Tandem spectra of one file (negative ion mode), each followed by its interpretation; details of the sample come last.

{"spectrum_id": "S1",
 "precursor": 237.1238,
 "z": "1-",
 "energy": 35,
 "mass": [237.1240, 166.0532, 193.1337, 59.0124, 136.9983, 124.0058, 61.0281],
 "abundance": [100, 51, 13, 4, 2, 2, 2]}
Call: Best ion formula, uncertain: C12H17N2O3-. A better scan would help confirm this. Eluted at 210 s.

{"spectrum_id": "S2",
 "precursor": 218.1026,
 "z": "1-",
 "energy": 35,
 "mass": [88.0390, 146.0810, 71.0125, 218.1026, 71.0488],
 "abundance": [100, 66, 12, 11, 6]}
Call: pantothenic acid, CC(C)(CO)C(O)C(=O)NCCC(=O)O; C9H17NO5, [M-H]-. No standard was run. Eluted at 213 s.

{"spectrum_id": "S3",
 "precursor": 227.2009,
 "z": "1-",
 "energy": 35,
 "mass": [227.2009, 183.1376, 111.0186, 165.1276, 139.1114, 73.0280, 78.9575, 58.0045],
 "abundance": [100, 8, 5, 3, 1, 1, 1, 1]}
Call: Best ion formula, uncertain: C14H27O2-. A better scan would help confirm this. Eluted at 216 s.

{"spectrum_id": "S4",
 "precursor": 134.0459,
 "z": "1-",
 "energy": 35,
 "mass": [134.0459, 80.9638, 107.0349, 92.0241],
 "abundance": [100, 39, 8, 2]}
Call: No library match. No formula scored well. Precursor loses HCN to 107.0349. Fragments with one fitting formula: 107.0349 C3H7O4-. Eluted at 216 s.

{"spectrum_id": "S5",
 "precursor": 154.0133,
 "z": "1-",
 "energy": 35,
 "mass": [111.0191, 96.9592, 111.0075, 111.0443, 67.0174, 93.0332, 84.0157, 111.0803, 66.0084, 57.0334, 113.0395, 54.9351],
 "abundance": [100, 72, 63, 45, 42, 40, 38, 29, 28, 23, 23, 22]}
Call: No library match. No formula scored well. Precursor loses HNCO to 111.0075. The spectrum may be mixed. Eluted at 220 s.

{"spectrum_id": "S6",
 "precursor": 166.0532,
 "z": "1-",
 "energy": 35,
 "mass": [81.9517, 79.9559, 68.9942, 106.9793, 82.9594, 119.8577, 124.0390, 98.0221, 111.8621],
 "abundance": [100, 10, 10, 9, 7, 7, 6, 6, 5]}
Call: Reads as inorganic or metal-containing ion. Confidence 0.80. Eluted at 223 s.

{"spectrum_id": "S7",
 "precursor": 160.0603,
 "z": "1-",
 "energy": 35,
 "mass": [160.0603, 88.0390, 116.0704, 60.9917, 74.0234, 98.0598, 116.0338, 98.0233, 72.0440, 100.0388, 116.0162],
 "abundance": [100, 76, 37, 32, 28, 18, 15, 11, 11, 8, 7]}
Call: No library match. No formula scored well. Precursor loses CO2 to 116.0704, C2H4O2 to 100.0388. Eluted at 226 s.

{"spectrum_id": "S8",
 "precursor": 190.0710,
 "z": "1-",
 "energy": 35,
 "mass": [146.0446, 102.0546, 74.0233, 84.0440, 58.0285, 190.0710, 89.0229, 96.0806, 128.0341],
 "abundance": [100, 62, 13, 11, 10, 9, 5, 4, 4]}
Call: Best ion formula, uncertain: C7H12NO5-. Another ion of the same compound would help confirm this. Eluted at 229 s.

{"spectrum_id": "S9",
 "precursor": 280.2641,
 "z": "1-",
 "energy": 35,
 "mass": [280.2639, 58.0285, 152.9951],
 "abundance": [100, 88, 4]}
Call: Best ion formula, uncertain: C18H34NO-. Eluted at 236 s.

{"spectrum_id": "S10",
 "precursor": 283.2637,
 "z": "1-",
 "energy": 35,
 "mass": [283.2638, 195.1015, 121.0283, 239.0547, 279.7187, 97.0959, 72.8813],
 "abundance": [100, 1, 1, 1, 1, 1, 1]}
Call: Best ion formula, uncertain: C18H35O2-. Eluted at 236 s.

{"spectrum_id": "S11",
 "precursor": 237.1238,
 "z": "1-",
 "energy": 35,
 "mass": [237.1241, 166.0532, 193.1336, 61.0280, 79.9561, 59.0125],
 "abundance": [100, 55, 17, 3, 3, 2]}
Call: Best ion formula, uncertain: C12H17N2O3-. A better scan would help confirm this. Eluted at 236 s.

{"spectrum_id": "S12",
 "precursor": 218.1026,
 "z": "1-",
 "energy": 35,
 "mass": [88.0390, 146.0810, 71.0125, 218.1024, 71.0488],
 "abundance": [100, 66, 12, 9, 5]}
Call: pantothenic acid, CC(C)(CO)C(O)C(=O)NCCC(=O)O; C9H17NO5, [M-H]-. No standard was run. Eluted at 239 s.

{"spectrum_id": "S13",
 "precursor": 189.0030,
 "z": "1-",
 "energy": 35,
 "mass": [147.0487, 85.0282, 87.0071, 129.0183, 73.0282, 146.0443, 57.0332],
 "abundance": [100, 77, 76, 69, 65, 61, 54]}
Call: Best ion formula, uncertain: C6H5O7-. A better scan would help confirm this. The spectrum may be mixed. Eluted at 242 s.

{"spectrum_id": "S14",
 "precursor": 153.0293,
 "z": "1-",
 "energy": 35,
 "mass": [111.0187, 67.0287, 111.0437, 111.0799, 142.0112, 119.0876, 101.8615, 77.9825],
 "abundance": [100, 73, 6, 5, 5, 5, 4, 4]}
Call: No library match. No formula scored well. Precursor loses C2H2O to 111.0187, C3H2O3 to 67.0287. Eluted at 245 s.

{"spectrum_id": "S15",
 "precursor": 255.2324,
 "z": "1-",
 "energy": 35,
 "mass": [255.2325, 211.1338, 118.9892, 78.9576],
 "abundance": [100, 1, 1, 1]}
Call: Best ion formula, uncertain: C16H31O2-. Eluted at 248 s.

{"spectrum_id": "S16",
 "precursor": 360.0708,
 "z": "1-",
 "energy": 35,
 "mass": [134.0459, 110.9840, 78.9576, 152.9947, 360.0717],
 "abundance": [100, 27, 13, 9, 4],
 "ann": ["C4H8NO4-", "", "", "", "C11H15N5O7P- (precursor)"]}
Call: [M-H]- of C11H16N5O7P, probably COP(=O)(O)OCC1OC(n2cnc3c(N)ncnc32)C(O)C1O. Confidence 0.72. Eluted at 248 s.
Candidates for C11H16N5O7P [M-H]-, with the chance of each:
- COP(=O)(O)OCC1OC(n2cnc3c(N)ncnc32)C(O)C1O 0.72
- COP(=O)(O)OC1C(CO)OC(n2cnc3c(N)ncnc32)C1O 0.03
- something else 0.25

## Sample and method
Sample origin: Mus musculus
Mass spectrometer: Thermo Q Exactive Orbitrap
Treatment: 13C-glucose infusion of dam for 3 hours
Health: diabetic pregnancy (hyperglycemic)
Time: embryonic day 10
Genotype: Akita diabetic dam
Material: fetal heart
Run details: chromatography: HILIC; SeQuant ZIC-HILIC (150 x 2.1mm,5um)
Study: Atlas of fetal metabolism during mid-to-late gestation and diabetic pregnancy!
